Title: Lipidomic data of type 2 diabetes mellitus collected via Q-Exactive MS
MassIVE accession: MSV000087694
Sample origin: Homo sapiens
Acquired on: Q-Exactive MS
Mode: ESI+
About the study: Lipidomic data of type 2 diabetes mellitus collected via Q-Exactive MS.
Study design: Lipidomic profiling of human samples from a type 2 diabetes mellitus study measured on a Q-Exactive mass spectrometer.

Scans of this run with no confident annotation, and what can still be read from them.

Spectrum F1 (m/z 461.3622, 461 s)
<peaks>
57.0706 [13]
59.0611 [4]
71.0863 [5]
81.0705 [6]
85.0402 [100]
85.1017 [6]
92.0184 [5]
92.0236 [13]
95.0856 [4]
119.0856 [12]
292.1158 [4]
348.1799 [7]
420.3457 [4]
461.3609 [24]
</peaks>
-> The ion is C29H49O4+. A better scan would help confirm this. Some main peaks are unassigned, so the spectrum may be mixed.

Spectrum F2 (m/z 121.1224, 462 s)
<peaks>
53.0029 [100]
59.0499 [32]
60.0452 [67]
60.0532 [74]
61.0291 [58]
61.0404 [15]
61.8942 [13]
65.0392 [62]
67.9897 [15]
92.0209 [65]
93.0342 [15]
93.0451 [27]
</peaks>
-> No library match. Formula: undetermined.

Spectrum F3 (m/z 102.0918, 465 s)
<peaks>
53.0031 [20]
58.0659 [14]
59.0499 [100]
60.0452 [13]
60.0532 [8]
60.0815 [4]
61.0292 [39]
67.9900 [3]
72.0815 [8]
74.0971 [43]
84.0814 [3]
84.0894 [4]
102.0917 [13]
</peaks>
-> Ion formula probably C5H12NO+. Estimated probability 0.90.

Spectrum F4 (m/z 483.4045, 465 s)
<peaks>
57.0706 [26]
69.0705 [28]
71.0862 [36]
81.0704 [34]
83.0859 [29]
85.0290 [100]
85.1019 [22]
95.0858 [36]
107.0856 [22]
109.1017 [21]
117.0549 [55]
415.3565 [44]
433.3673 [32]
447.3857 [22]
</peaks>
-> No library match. Formula: undetermined. Neutral losses: 2 H2O to 447.3857. By mass alone: 117.0549 C5H9O3+, 95.0858 C7H11+, 85.0290 C4H5O2+, 81.0704 C6H9+, 71.0862 C5H11+.

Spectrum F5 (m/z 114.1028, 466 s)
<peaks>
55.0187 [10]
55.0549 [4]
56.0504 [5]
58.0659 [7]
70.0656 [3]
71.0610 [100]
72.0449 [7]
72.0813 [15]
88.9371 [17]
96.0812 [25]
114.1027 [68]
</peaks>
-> Fragments: 72.0813 C4H10N+, 71.0610 C3H7N2+, 58.0659 C3H8N+. C5H12N3+; most likely C5H11N3 as [M+H]+. No structure assigned. Estimated probability 0.73.

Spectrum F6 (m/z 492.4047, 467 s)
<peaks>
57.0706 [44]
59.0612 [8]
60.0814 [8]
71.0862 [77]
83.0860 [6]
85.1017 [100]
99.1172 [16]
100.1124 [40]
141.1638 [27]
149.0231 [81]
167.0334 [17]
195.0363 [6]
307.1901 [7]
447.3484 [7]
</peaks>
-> Ion formula probably C30H54NO4+. Class: Benzene and substituted derivatives. Estimated probability 0.82.

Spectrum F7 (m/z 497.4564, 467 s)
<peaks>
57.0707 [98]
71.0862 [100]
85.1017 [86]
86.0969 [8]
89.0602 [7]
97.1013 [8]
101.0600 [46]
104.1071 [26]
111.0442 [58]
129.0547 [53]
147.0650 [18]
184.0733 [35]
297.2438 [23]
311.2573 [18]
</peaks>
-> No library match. Formula: undetermined. By mass alone: 129.0547 C6H9O3+, 111.0442 C6H7O2+, 101.0600 C5H9O2+, 85.1017 C6H13+, 71.0862 C5H11+.

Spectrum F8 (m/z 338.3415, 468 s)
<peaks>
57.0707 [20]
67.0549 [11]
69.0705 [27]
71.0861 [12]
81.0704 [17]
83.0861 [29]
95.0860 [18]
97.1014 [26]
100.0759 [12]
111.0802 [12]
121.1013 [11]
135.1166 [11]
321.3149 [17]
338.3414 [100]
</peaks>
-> Main product ions: 83.0861 C6H11+, 69.0705 C5H9+. C22H44NO+; most likely C22H43NO as [M+H]+. No structure assigned. Class: Fatty Acyls. Estimated probability 0.93.

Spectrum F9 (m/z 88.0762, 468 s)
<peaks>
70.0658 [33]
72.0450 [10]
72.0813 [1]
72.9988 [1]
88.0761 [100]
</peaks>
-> C4H10NO+; most likely C4H9NO as [M+H]+. No structure assigned. Estimated probability 0.83.

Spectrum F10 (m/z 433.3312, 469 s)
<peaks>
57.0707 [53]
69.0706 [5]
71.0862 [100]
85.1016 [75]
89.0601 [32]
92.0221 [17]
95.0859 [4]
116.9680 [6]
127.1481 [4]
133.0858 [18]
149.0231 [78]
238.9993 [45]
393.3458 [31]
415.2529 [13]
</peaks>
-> Fragments: 149.0231 C8H5O3+, 85.1016 C6H13+, 71.0862 C5H11+. C27H45O4+; most likely C27H44O4 as [M+H]+. No structure assigned. Class: Benzene and substituted derivatives. Estimated probability 0.87.
Chance of each structure for C27H44O4 [M+H]+: CC(C)CCCCCCCOC(=O)c1ccccc1C(=O)OCCCCCCC(C)C (0.14); 2-O-decyl 1-O-nonyl benzene-1,2-dicarboxylate, CCCCCCCCCCOC(=O)c1ccccc1C(=O)OCCCCCCCCC (0.09); none of these (0.77)

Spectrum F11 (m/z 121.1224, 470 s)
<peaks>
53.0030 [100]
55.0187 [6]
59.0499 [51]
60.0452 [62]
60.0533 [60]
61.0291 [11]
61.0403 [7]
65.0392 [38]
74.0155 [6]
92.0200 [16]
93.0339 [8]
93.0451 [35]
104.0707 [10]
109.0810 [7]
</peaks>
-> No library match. Formula: undetermined.

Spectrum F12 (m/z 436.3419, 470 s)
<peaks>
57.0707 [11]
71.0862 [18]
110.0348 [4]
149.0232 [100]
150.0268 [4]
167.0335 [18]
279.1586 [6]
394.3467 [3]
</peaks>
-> C26H46NO4+; most likely C26H42O4 as [M+NH4]+. No structure assigned. Class: Benzene and substituted derivatives. Estimated probability 0.91.
Chance of each structure for C26H42O4 [M+NH4]+: Dinonyl phthalate, CCCCCCCCCOC(=O)c1ccccc1C(=O)OCCCCCCCCC (0.11); Octyl decyl phthalate, CCCCCCCCCCOC(=O)c1ccccc1C(=O)OCCCCCCCC (0.05); 1-O-heptyl 2-O-undecyl benzene-1,2-dicarboxylate, CCCCCCCCCCCOC(=O)c1ccccc1C(=O)OCCCCCCC (0.04); bis(2-ethylheptyl) benzene-1,2-dicarboxylate, CCCCCC(CC)COC(=O)c1ccccc1C(=O)OCC(CC)CCCCC (0.03); none of these (0.77)

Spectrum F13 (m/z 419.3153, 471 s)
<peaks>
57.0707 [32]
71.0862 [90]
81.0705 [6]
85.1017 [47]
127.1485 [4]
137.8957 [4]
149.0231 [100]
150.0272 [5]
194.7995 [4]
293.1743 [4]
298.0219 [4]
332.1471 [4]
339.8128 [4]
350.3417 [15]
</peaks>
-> C26H43O4+; most likely C26H42O4 as [M+H]+. No structure assigned. Class: Benzene and substituted derivatives. Estimated probability 0.97.
Chance of each structure for C26H42O4 [M+H]+: Diisononyl phthalate, CC(C)CCCCCCOC(=O)c1ccccc1C(=O)OCCCCCCC(C)C (0.30); Bis(3,5,5-trimethylhexyl) phthalate, CC(CCOC(=O)c1ccccc1C(=O)OCCC(C)CC(C)(C)C)CC(C)(C)C (0.05); bis(2,4-dimethylheptyl) benzene-1,2-dicarboxylate, CCCC(C)CC(C)COC(=O)c1ccccc1C(=O)OCC(C)CC(C)CCC (0.03); none of these (0.62)

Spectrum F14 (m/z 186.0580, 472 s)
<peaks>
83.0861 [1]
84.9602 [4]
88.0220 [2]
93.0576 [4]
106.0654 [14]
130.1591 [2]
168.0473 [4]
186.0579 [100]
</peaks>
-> Ion formula probably C8H12NO2S+. Estimated probability 0.62.

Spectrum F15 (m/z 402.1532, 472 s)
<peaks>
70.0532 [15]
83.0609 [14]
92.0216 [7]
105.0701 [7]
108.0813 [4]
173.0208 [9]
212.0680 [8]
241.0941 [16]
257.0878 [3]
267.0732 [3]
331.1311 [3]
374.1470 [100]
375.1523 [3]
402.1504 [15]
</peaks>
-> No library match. Formula candidates: C15H22ClN9NaO+ (92% of fragment height). By mass alone: 105.0701 C8H9+, 83.0609 C4H7N2+.

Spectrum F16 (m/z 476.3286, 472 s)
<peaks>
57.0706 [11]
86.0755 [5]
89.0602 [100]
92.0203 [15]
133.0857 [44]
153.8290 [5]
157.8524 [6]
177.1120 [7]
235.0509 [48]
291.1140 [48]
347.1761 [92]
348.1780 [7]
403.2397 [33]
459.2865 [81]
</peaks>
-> Ion formula probably C28H47NO3P+. Another ion of the same compound would help confirm this.

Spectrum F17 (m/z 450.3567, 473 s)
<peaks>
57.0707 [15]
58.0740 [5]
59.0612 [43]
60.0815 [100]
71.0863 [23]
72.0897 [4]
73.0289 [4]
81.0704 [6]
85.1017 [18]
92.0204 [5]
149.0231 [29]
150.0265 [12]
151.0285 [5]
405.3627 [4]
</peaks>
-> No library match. Formula: undetermined. By mass alone: 85.1017 C6H13+, 81.0704 C6H9+.

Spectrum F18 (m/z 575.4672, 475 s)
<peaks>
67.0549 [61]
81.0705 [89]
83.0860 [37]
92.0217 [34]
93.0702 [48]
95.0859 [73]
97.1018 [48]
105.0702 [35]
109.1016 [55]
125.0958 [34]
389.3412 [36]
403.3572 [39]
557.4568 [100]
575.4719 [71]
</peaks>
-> Fragments: 557.4568 C36H61O4+, 95.0859 C7H11+, 81.0705 C6H9+. Ion formula probably C36H63O5+. Class: Glycerolipids. Estimated probability 0.86.

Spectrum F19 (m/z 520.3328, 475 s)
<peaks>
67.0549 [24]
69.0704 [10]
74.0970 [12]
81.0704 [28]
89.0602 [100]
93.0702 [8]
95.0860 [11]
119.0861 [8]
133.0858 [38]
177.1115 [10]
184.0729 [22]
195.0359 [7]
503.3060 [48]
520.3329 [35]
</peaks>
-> Tentatively undecaethylene glycol, OCCOCCOCCOCCOCCOCCOCCOCCOCCOCCOCCO or a related isomer (C22H46O12, [M+NH4]+). Class: Organooxygen compounds. Estimated probability 0.68.
Chance of each structure for C22H46O12 [M+NH4]+: undecaethylene glycol, OCCOCCOCCOCCOCCOCCOCCOCCOCCOCCOCCO (0.35); none of these (0.65)

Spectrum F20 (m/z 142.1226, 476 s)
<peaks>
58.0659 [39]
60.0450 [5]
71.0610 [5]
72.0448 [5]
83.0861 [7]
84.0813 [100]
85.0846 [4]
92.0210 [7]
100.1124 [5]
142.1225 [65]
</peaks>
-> Fragments: 84.0813 C5H10N+, 58.0659 C3H8N+. C8H16NO+; most likely C8H15NO as [M+H]+. No structure assigned. Estimated probability 0.72.

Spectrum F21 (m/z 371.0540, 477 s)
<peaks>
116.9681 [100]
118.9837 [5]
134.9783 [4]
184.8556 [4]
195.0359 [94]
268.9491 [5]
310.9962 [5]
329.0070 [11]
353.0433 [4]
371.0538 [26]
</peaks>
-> Reads as metal adduct ion. Estimated probability 0.78.

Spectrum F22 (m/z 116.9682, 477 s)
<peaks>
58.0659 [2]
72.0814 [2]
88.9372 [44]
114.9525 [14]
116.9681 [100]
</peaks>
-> Reads as inorganic or metal-containing ion. Estimated probability 0.80.

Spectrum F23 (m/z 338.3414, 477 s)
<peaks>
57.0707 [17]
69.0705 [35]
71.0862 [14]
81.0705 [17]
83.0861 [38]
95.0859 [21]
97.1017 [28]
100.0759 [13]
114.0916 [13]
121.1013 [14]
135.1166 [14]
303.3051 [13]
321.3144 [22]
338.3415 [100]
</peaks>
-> Peaks explained: 97.1017 C7H13+, 83.0861 C6H11+, 69.0705 C5H9+. A weak lead: FA 22:1 amide, C22H43NO, [M+H]+. Estimated probability 0.58.

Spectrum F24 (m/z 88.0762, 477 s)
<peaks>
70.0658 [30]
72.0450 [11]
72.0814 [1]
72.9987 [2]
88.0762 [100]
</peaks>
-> C4H10NO+; most likely C4H9NO as [M+H]+. No structure assigned. Estimated probability 0.83.

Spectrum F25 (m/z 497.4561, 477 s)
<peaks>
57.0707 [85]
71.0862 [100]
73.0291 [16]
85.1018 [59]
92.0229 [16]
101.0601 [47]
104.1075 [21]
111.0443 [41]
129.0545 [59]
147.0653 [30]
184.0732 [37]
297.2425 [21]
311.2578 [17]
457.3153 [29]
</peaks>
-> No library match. Formula: undetermined. By mass alone: 129.0545 C6H9O3+, 111.0443 C6H7O2+, 101.0601 C5H9O2+, 85.1018 C6H13+, 71.0862 C5H11+.

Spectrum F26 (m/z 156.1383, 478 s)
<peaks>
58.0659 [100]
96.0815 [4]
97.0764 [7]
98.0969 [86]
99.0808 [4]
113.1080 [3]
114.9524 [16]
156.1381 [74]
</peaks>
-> Tentatively Triacetonamine, CC1(C)CC(=O)CC(C)(C)N1 (C9H17NO, [M+H]+). Estimated probability 0.66.
Chance of each structure for C9H17NO [M+H]+: Triacetonamine, CC1(C)CC(=O)CC(C)(C)N1 (0.66); none of these (0.34)

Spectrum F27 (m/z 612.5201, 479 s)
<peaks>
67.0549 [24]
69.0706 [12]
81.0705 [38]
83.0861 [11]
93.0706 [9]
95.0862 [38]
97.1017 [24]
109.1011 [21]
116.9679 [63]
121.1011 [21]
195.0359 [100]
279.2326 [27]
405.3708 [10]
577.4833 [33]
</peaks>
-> Ion formula probably C36H70NO6+. Estimated probability 0.76.

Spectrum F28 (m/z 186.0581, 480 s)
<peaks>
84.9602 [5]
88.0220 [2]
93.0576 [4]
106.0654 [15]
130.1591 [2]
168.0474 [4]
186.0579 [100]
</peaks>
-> Ion formula probably C8H12NO2S+. Estimated probability 0.62.

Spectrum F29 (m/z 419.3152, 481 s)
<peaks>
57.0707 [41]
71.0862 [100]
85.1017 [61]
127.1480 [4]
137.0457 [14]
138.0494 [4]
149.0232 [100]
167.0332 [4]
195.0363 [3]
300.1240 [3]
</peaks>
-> Main product ions: 149.0232 C8H5O3+, 71.0862 C5H11+. C26H43O4+; most likely C26H42O4 as [M+H]+. No structure assigned. Class: Benzene and substituted derivatives. Estimated probability 0.98.
Chance of each structure for C26H42O4 [M+H]+: Diisononyl phthalate, CC(C)CCCCCCOC(=O)c1ccccc1C(=O)OCCCCCCC(C)C (0.30); Bis(3,5,5-trimethylhexyl) phthalate, CC(CCOC(=O)c1ccccc1C(=O)OCCC(C)CC(C)(C)C)CC(C)(C)C (0.05); bis(2,4-dimethylheptyl) benzene-1,2-dicarboxylate, CCCC(C)CC(C)COC(=O)c1ccccc1C(=O)OCC(C)CC(C)CCC (0.03); none of these (0.62)
